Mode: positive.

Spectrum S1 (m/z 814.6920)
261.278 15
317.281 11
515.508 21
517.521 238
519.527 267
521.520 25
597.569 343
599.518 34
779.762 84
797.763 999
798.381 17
Ion formula C51H92NO6+; adduct and structure open. A better scan would help confirm this. Much of the strong signal is not assigned to this ion. Observed at 25.7 min.

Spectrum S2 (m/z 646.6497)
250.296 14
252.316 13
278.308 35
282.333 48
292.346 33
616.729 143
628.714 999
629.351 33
Ion formula C43H84NO2+; adduct and structure open. A better scan would help confirm this. Much of the strong signal is not assigned to this ion. Observed at 25.7 min.

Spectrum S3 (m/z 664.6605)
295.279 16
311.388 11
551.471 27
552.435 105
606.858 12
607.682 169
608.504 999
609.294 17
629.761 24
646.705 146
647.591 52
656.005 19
Ion formula C43H86NO3+; adduct and structure open. A better scan would help confirm this. Much of the strong signal is not assigned to this ion. Observed at 25.7 min.

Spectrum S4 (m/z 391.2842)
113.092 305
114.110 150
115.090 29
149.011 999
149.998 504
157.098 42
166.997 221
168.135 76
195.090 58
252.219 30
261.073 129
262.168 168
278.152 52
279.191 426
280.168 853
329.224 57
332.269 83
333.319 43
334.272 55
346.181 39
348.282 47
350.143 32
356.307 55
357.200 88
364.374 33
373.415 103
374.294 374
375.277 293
Best ion formula, uncertain: C24H39O4+. Much of the strong signal is not assigned to this ion. Observed at 25.8 min.

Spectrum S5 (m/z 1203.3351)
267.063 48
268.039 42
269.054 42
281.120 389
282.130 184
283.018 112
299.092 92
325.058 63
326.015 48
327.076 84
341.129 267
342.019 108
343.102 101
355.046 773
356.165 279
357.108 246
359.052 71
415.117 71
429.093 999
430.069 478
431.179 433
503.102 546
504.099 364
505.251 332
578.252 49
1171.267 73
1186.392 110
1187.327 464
Likely siloxane background ion. A better scan would help confirm this. Estimated probability 0.93. Observed at 25.8 min.

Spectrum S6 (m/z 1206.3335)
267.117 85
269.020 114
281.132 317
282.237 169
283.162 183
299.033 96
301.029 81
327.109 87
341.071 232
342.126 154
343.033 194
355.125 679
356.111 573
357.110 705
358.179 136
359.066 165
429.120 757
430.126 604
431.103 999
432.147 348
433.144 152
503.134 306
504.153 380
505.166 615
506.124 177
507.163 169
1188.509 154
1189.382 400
Likely siloxane background ion. A better scan would help confirm this. Estimated probability 0.93. Observed at 25.9 min.

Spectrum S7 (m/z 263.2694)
104.992 27
109.101 12
123.081 11
132.139 999 C7H18NO+
146.154 25
245.227 13
Best ion formula, uncertain: C14H35N2O2+. Estimated probability 0.74. Observed at 25.9 min.

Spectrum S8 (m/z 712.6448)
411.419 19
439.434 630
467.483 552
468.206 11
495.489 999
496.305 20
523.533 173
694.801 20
Ion formula C43H86NO6+; adduct and structure open. A better scan would help confirm this. Observed at 26.0 min.

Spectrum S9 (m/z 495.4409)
95.085 410 C7H11+
97.101 101 C7H13+
99.080 10
109.101 373 C8H13+
111.117 40 C8H15+
121.101 11
123.117 156 C9H15+
125.133 14
135.117 6
137.133 53 C10H17+
151.148 17 C11H19+
155.143 19 C10H19O+
156.146 5
165.164 51 C12H21+
183.175 188 C12H23O+
193.195 8
211.206 63 C14H27O+
221.227 15
239.238 94 C16H31O+
327.080 8
383.141 62
395.764 5
439.204 127
495.441 999 C31H59O4+ (precursor)
Best ion formula, uncertain: C31H59O4+. Observed at 26.0 min.

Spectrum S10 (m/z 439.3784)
95.085 715 C7H11+
97.101 110 C7H13+
99.081 10
109.101 593 C8H13+
111.117 23
123.042 7
123.117 187 C9H15+
127.112 134 C8H15O+
137.133 71 C10H17+
151.150 9
155.143 110 C10H19O+
165.164 97 C12H21+
183.175 448 C12H23O+
211.206 43 C14H27O+
239.237 20
327.079 62
379.174 9
383.141 88
439.379 999 C27H51O4+ (precursor)
Best ion formula, uncertain: C27H51O4+. Estimated probability 0.80. Observed at 26.0 min.

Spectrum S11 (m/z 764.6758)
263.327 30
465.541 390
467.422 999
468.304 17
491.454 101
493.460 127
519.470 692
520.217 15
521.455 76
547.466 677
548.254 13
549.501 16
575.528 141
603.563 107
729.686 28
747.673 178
Ion formula C47H90NO6+; adduct and structure open. Observed at 26.0 min.

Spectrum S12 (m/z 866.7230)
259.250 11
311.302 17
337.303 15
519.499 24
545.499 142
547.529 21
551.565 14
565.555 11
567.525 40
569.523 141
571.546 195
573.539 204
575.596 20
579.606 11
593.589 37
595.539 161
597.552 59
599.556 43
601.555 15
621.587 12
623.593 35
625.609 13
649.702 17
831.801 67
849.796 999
Best ion formula, uncertain: C55H96NO6+. A better scan would help confirm this. Much of the strong signal is not assigned to this ion. Observed at 26.1 min.

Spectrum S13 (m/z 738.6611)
437.422 23
439.415 999 C28H55O3+
440.141 21
465.453 590
466.135 16
467.464 142
493.497 180 C33H65O2+
495.519 58
521.529 482 C35H69O2+
523.531 68
549.565 142
551.584 47
577.582 305
721.001 41
721.749 188
Best ion formula, uncertain: C45H88NO6+. A better scan would help confirm this. Estimated probability 0.88. Observed at 26.1 min.

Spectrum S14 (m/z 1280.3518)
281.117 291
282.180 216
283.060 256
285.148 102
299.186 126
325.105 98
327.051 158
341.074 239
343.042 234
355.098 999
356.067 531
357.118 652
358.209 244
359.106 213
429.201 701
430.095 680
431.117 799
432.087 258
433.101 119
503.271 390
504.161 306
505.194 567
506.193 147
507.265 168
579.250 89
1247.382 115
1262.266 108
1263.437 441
Likely siloxane background ion. A better scan would help confirm this. Estimated probability 0.93. Observed at 26.1 min.

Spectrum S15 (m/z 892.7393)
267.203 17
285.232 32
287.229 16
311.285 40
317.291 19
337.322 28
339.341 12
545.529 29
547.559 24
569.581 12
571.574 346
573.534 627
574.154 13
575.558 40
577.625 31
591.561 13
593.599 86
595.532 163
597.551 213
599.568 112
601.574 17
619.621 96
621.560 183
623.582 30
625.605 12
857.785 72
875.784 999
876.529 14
Best ion formula, uncertain: C57H98NO6+. Observed at 26.3 min.

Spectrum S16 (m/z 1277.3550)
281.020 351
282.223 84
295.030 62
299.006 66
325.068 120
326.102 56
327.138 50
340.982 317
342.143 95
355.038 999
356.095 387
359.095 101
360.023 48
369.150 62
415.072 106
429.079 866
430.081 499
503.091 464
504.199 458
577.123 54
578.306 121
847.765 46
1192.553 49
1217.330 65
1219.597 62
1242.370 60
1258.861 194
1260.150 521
Likely siloxane background ion. A better scan would help confirm this. Estimated probability 0.93. Observed at 26.3 min.

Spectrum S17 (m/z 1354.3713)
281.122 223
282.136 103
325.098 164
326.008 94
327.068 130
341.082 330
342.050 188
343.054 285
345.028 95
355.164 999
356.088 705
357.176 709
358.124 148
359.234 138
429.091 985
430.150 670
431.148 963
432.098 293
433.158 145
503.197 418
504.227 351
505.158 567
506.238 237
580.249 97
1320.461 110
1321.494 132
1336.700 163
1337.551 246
Likely siloxane background ion. A better scan would help confirm this. Estimated probability 0.93. Observed at 26.4 min.

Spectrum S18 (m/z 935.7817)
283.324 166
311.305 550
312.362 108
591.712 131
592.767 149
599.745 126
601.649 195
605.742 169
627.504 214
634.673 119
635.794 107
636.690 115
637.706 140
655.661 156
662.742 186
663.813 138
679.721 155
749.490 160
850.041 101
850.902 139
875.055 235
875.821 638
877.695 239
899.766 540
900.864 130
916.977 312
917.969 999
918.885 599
Ion formula C59H103N2O6+; adduct and structure open. Another ion of the same compound would help confirm this. Observed at 26.6 min.

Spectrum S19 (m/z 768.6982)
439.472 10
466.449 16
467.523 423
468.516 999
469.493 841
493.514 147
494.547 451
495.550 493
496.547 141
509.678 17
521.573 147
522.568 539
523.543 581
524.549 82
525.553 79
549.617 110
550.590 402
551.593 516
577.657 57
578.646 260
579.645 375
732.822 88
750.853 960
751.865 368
Best ion formula, uncertain: C47H92NO6+. What was isolated is the M+2 isotope of that ion. Observed at 26.6 min.

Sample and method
MS platform: LTQ Velos ETD
Sample: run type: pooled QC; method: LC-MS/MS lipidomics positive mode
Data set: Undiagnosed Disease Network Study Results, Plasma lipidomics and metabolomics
